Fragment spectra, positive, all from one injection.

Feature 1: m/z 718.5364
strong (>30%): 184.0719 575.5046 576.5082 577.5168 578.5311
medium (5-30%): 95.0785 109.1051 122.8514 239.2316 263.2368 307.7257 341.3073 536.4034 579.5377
Tentative composition C39H77NO8P+. Observed at 454 s.
Peak formulas, by exact mass: 579.5377 = C37H71O4+; 577.5168 = C37H69O4+; 576.5082 = C33H71NO4P+; 575.5046 = C37H67O4+; 536.4034 = C28H59NO6P+; 263.2368 = C18H31O+

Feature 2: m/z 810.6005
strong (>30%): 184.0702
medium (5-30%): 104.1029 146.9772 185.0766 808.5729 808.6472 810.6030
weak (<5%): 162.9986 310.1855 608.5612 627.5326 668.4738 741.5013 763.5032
Ion formula C46H85NO8P+; adduct and structure open. Observed at 454 s.

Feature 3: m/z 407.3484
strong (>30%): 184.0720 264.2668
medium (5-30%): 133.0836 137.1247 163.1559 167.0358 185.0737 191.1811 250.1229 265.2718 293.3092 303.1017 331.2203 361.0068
No annotation. Observed at 477 s.

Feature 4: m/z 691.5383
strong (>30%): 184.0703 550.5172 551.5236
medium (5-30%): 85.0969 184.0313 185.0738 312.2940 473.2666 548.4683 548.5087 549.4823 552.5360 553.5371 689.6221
Tentative composition C37H76N2O7P+. This spectrum alone may not be enough to confirm it. Observed at 523 s.
Peak formulas, by exact mass: 552.5360 = C35H70NO3+; 550.5172 = C35H68NO3+; 548.4683 = C34H62NO4+

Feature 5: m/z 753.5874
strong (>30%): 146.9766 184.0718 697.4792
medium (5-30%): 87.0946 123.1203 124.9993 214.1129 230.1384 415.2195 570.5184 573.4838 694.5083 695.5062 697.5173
Tentative composition C43H82N2O6P+. Observed at 550 s.

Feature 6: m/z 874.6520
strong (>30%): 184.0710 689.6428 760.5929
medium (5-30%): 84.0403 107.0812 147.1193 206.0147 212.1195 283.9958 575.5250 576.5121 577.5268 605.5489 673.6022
A weak lead: PS 42:1, C48H92NO10P, [M+H]+. Observed at 554 s.
Peak formulas, by exact mass: 689.6428 = C45H85O4+; 605.5489 = C39H73O4+; 577.5268 = C34H74O4P+; 576.5121 = C33H71NO4P+

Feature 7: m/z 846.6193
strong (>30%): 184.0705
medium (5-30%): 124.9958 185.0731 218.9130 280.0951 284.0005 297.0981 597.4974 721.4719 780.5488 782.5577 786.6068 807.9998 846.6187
Tentative composition C46H89NO10P+. Observed at 594 s.

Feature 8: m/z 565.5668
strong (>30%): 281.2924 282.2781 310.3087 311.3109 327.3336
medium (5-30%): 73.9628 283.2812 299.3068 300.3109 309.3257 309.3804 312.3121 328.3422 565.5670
Tentatively N-[2-(hexadecanoylamino)ethyl]octadecanamide, CCCCCCCCCCCCCCCCCC(=O)NCCNC(=O)CCCCCCCCCCCCCCC or a related isomer (C36H72N2O2, [M+H]+). This scan alone may not settle the call. Observed at 619 s.
Ranked candidates for C36H72N2O2 [M+H]+: N-[2-(hexadecanoylamino)ethyl]octadecanamide, CCCCCCCCCCCCCCCCCC(=O)NCCNC(=O)CCCCCCCCCCCCCCC: 69%; something else: 31%
Peak formulas, by exact mass: 565.5670 = precursor; 327.3336 = C20H43N2O+; 310.3087 = C20H40NO+; 309.3257 = C20H41N2+; 299.3068 = C18H39N2O+; 282.2781 = C18H36NO+; 281.2924 = C18H37N2+

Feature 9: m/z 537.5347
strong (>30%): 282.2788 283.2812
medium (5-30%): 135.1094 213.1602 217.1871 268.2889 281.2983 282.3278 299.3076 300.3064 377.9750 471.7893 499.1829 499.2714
Tentative composition C34H69N2O2+. Some main peaks are unassigned, so the spectrum may be mixed. Observed at 625 s.

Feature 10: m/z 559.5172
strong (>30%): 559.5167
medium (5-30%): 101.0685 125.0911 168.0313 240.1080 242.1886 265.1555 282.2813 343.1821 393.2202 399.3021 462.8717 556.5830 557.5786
Tentative composition C34H68N2NaO2+. This ion alone may not settle the call. Observed at 626 s.

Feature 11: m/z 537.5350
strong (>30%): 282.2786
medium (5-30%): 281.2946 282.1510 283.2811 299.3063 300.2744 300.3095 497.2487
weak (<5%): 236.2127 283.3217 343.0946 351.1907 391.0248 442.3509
Tentative composition C34H69N2O2+. Observed at 629 s.
Ranked candidates for C34H68N2O2 [M+H]+: N-[2-(hexadecanoylamino)ethyl]hexadecanamide, CCCCCCCCCCCCCCCC(=O)NCCNC(=O)CCCCCCCCCCCCCCC: 20%; something else: 80%
Peak formulas, by exact mass: 299.3063 = C18H39N2O+; 282.2786 = C18H36NO+; 281.2946 = C18H37N2+

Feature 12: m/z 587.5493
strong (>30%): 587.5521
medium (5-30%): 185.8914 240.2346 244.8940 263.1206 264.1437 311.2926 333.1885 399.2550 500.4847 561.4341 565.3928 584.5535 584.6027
Tentative composition C36H72N2NaO2+. This ion alone may not settle the call. Observed at 653 s.

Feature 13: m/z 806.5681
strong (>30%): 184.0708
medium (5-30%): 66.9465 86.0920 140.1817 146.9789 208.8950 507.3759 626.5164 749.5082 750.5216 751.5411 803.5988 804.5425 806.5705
Tentative composition C46H81NO8P+. Observed at 653 s.
Peak formulas, by exact mass: 806.5705 = precursor; 749.5082 = C43H74O8P+

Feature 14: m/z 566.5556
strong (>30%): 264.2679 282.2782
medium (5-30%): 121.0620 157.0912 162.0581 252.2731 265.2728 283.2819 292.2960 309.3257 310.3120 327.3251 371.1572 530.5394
A weak lead: Cer 36:1;O2, C36H71NO3, [M+H]+. This scan alone may not settle the call. Observed at 660 s.
Peak formulas, by exact mass: 327.3251 = C21H43O2+; 310.3120 = C20H40NO+; 282.2782 = C18H36NO+; 264.2679 = C18H34N+

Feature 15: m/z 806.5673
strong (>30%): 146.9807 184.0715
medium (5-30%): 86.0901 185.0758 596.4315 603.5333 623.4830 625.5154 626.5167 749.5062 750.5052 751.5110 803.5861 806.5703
Likely the lipid PC 38:6 (C46H80NO8P, [M+H]+). Observed at 663 s.
Peak formulas, by exact mass: 806.5703 = precursor; 750.5052 = C42H73NO8P+; 749.5062 = C43H74O8P+; 603.5333 = C39H71O4+

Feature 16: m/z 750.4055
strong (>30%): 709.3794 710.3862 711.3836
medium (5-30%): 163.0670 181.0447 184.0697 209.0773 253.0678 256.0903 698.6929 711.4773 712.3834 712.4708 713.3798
Not annotated. Observed at 665 s.

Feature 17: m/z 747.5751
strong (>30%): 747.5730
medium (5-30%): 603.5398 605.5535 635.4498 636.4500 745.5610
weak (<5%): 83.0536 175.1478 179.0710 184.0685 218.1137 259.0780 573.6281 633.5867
Tentative composition C43H80NaO8+. This ion alone may not settle the call. Observed at 755 s.

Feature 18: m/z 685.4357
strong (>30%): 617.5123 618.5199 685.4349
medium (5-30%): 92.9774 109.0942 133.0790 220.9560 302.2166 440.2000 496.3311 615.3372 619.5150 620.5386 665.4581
Tentative composition C42H63NaO4P+. This ion alone may not settle the call. Observed at 779 s.

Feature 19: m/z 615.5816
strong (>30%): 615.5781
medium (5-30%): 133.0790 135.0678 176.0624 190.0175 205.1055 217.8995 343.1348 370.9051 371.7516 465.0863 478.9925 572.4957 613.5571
Tentative composition C38H76N2NaO2+. This ion alone may not settle the call. Observed at 780 s.

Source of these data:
MS platform: maXis
Sample metadata: run type: blank
Study: 3D WinCF Tubes
